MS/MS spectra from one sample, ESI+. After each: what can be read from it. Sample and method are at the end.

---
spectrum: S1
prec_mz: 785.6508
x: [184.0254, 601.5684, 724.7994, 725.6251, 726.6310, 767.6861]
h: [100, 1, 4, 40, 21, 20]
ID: Best ion formula, uncertain: C45H90N2O6P+. A better scan would help confirm this. Retention time: 1342 s.

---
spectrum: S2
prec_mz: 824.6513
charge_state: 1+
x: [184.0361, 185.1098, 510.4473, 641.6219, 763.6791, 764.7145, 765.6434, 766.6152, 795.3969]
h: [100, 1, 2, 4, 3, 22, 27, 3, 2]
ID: Ion C48H91NO7P+, likely [M+H]+ of C48H90NO7P; structure open. Class: Glycerophospholipids. A better scan would help confirm this. Confidence 0.85. Retention time: 1345 s.
Fragment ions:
184.0361 C4H11NO5P+

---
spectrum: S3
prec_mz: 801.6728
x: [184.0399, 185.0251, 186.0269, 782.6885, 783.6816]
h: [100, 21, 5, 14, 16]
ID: Probably SM 41:2;O2, C46H91N2O6P, as [M+H]+. The selected precursor is its M+2 isotope peak. Confidence 0.70. Retention time: 1358 s.

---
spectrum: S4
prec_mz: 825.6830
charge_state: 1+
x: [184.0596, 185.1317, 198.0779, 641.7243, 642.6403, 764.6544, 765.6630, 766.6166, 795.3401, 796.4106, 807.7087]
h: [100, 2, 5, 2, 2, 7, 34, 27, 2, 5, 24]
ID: Composition C48H94N2O6P+; not identified further. A better scan would help confirm this. Retention time: 1358 s.

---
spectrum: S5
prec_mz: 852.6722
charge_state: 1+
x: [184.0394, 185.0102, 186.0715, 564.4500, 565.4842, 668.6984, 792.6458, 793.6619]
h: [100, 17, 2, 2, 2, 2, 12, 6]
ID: Probably PC O-42:5, C50H92NO7P, as [M+H]+. The selected precursor is its M+2 isotope peak. Confidence 0.72. Retention time: 1363 s.

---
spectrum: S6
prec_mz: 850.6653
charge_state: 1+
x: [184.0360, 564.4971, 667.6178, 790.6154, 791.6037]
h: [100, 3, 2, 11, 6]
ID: Best ion formula, uncertain: C50H93NO7P+. A better scan would help confirm this. Confidence 0.71. Retention time: 1369 s.
Fragment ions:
184.0360 C4H11NO5P+

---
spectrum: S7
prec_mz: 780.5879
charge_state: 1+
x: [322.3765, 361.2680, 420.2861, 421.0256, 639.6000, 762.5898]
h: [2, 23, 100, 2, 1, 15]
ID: Best ion formula, uncertain: C45H83NO7P+. Class: Glycerophospholipids. Confidence 0.72. Retention time: 1372 s.
Fragment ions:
420.2861 C21H43NO5P+

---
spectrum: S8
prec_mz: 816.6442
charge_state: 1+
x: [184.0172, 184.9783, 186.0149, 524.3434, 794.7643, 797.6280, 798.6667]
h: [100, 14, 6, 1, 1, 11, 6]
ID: Best ion formula, uncertain: C46H91NO8P+. A better scan would help confirm this. Retention time: 1374 s.

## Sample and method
Sample origin: Homo sapiens
Method: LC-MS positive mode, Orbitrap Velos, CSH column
Material: plasma
Extract: modified Folch chloroform/methanol
Project: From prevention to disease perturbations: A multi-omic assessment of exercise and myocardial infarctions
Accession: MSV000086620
